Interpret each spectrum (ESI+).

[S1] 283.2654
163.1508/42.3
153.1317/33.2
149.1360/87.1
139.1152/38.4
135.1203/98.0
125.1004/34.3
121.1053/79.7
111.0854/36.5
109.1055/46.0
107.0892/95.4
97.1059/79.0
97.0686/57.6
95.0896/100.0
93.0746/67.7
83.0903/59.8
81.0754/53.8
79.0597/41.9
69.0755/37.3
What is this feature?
Ion formula probably C18H35O2+. A better scan would help confirm this. Some main peaks are unassigned, so the spectrum may be mixed. Retention 7.2 min.

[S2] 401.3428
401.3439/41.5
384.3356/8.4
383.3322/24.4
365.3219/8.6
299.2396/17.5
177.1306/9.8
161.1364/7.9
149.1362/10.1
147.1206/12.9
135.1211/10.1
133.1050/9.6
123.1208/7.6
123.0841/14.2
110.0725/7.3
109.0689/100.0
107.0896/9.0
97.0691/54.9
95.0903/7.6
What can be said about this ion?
Ion C27H45O2+, likely [M+H]+ of C27H44O2; structure open. Some main peaks are unassigned, so the spectrum may be mixed. Retention 8.2 min.

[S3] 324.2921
306.2823/18.2 [C20H36NO+ (loss of H2O)]
187.2291/7.1
186.2246/100.0 [C12H28N+]
184.2087/14.1 [C12H26N+]
149.1370/7.5
147.1187/5.1 [C11H15+]
133.1054/9.1
121.1039/8.6
119.0887/8.5
109.1049/18.7
107.0886/9.7
105.0748/9.2
95.0898/24.8
93.0738/6.7
91.0578/6.0
83.0910/5.9
81.0747/21.4
69.0759/5.1
Which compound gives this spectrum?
Probably NAE 18:2, C20H37NO2, as [M+H]+. Retention 7.4 min.

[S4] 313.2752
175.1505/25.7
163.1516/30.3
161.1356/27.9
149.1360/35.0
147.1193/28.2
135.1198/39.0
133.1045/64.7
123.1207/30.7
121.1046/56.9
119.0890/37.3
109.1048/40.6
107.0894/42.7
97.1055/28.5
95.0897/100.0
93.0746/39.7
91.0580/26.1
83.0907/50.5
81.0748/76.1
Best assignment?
Ion formula probably C19H37O3+. A better scan would help confirm this. Some main peaks are unassigned, so the spectrum may be mixed. Retention 7.7 min.

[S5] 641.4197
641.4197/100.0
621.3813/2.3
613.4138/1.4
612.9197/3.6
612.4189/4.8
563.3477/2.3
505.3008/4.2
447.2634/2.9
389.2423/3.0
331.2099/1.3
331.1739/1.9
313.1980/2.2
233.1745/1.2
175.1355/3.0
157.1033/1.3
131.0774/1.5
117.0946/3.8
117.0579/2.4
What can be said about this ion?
Unknown. Retention 8.2 min.

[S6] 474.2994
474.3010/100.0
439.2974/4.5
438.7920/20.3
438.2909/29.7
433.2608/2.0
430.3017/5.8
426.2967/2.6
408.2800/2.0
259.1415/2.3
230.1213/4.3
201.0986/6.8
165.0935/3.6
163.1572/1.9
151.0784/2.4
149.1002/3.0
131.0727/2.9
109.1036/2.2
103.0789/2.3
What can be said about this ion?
Not annotated. Retention 7.1 min.

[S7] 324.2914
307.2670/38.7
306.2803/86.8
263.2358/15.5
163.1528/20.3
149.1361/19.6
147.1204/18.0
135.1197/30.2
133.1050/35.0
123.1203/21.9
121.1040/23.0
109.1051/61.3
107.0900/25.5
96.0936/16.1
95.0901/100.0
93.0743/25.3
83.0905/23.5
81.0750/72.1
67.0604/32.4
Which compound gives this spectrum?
Ion formula C20H38NO2+; adduct and structure open. A better scan would help confirm this. Some main peaks are unassigned, so the spectrum may be mixed. Retention 7.3 min.

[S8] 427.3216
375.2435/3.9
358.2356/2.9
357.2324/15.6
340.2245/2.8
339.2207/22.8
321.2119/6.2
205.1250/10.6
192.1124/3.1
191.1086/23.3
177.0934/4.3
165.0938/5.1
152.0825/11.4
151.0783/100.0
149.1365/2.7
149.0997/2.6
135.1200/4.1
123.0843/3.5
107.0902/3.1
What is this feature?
Ion C28H43O3+, likely [M+H]+ of C28H42O3; structure open. Some main peaks are unassigned, so the spectrum may be mixed. Retention 7.3 min.

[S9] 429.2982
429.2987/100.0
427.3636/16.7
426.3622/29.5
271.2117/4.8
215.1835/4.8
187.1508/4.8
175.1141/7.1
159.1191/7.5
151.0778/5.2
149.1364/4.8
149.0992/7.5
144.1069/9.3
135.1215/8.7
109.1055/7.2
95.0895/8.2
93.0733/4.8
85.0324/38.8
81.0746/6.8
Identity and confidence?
Ion C25H42NaO4+, likely [M+Na]+ of C25H42O4; structure open. Retention 7.1 min.

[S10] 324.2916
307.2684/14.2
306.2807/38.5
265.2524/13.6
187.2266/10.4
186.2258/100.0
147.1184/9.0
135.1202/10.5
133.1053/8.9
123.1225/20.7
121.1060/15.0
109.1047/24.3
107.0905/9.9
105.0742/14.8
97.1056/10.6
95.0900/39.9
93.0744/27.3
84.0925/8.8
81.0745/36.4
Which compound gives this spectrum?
Ion formula C20H38NO2+; adduct and structure open. Some main peaks are unassigned, so the spectrum may be mixed. Retention 7.3 min.

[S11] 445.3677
427.3572/14.9
289.2209/5.0 [C19H29O2+]
219.1360/11.9
206.1295/5.1
205.1247/17.5 [C13H17O2+]
203.1082/10.5 [C13H15O2+]
192.1108/5.3
191.1048/9.1
177.0929/18.2 [C11H13O2+]
173.1377/5.5
166.0970/11.9
165.0935/100.0 [C10H13O2+]
163.1149/9.1
151.0780/8.0
149.1356/5.2
149.1010/5.1
97.1043/8.4
81.0767/5.3
Which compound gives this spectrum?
Ion formula C29H49O3+; adduct and structure open. Class: Prenol lipids. A better scan would help confirm this. Retention 8.3 min.

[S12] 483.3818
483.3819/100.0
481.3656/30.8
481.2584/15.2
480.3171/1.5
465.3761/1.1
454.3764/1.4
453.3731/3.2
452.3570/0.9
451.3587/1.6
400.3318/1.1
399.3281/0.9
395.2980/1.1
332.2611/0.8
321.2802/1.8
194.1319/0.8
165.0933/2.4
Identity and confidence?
Ion formula probably C30H52NaO3+. A better scan would help confirm this. Retention 8.1 min.

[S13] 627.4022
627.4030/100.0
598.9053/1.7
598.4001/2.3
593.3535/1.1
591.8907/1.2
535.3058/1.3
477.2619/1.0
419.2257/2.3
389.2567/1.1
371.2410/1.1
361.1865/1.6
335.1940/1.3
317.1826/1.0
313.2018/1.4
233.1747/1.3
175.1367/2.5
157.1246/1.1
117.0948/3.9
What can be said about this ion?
No annotation. Retention 7.7 min.

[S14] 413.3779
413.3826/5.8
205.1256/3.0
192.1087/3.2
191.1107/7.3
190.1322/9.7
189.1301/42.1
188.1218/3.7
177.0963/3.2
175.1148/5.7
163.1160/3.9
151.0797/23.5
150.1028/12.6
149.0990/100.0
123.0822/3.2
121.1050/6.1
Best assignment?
Ion formula probably C29H49O+. A better scan would help confirm this. Some main peaks are unassigned, so the spectrum may be mixed. Retention 8.1 min.

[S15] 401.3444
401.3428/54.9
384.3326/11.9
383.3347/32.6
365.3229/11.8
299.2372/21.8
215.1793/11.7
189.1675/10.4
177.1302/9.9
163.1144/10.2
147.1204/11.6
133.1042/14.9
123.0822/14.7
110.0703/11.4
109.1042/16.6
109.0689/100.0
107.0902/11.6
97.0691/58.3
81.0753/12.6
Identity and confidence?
Ion C27H45O2+, likely [M+H]+ of C27H44O2; structure open. Some main peaks are unassigned, so the spectrum may be mixed. Retention 8.1 min.

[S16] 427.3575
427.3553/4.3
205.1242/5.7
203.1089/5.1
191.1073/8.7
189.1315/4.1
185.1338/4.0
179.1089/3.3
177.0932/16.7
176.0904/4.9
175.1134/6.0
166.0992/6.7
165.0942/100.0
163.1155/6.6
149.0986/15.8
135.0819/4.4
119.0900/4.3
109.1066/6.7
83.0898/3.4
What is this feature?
Ion formula C29H47O2+; adduct and structure open. Some main peaks are unassigned, so the spectrum may be mixed. Retention 8.2 min.

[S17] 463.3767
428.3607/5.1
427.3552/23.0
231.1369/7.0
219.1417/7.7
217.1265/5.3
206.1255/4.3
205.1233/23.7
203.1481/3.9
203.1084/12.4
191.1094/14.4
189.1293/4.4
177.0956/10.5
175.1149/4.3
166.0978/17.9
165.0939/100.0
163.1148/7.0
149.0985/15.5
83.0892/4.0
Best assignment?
Ion formula probably C29H51O4+. Another ion of the same compound would help confirm this. Some main peaks are unassigned, so the spectrum may be mixed. Retention 8.3 min.

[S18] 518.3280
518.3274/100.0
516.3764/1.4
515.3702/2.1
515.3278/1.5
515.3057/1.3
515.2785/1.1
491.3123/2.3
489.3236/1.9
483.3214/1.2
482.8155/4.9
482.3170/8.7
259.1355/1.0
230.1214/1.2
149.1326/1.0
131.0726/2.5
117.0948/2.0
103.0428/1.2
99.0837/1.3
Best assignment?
Ion formula probably C26H49NO7P+. A better scan would help confirm this. Retention 7.1 min.

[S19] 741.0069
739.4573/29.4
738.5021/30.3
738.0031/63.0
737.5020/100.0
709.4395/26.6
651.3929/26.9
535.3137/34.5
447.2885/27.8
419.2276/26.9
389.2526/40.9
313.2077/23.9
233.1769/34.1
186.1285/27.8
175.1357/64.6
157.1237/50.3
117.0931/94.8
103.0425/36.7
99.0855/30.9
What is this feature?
No confident match or formula. Retention 8.5 min.

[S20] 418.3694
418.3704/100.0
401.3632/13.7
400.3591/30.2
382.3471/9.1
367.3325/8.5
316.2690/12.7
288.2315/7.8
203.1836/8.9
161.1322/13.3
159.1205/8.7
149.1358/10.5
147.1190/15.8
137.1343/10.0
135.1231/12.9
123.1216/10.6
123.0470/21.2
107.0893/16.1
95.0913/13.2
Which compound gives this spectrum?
Ion formula C27H48NO2+; adduct and structure open. Retention 8.2 min.

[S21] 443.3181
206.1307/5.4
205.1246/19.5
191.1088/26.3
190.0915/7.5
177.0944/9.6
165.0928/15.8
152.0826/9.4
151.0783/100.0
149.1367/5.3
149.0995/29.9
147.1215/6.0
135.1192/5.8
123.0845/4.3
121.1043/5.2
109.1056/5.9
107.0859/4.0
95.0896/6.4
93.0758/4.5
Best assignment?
Ion formula probably C28H43O4+. A better scan would help confirm this. Some main peaks are unassigned, so the spectrum may be mixed. Retention 7.9 min.

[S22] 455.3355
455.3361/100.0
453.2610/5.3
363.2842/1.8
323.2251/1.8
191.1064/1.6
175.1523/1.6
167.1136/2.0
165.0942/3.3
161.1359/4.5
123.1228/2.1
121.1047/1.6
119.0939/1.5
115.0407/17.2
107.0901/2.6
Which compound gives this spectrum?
Ion formula probably C24H48NaO6+. Retention 7.3 min.

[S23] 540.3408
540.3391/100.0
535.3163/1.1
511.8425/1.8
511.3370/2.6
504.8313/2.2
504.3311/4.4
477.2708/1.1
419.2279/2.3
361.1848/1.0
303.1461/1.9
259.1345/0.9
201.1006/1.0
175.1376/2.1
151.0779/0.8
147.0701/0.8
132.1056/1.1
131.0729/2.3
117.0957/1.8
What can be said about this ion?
No confident match or formula. Retention 7.1 min.

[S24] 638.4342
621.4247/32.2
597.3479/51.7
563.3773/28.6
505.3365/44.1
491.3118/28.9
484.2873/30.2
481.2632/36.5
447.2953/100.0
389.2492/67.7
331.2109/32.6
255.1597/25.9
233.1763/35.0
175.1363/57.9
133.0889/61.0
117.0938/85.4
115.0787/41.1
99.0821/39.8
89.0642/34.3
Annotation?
No annotation. Retention 8.7 min.

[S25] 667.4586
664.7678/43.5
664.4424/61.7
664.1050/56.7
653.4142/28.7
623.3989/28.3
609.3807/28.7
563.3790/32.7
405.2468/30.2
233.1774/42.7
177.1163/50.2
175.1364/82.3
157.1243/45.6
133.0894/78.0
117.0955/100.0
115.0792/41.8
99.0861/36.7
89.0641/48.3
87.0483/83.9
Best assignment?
Unassigned. Retention 9.3 min.

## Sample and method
Sample origin: Mus musculus
Mass spectrometer: impact
Study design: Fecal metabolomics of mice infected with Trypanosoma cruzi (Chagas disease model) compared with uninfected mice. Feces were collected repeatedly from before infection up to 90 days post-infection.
Run details: infection phase: post; material: feces; time: day 35 post-infection; latitude and longitude as deposited: 32.84 N, 117.26 W; treatment: Trypanosoma cruzi infection (CL+Luc); extract: 50% methanol; health: Chagas disease (infected); method: LC-MS C18 positive ESI, maXis Impact
Repository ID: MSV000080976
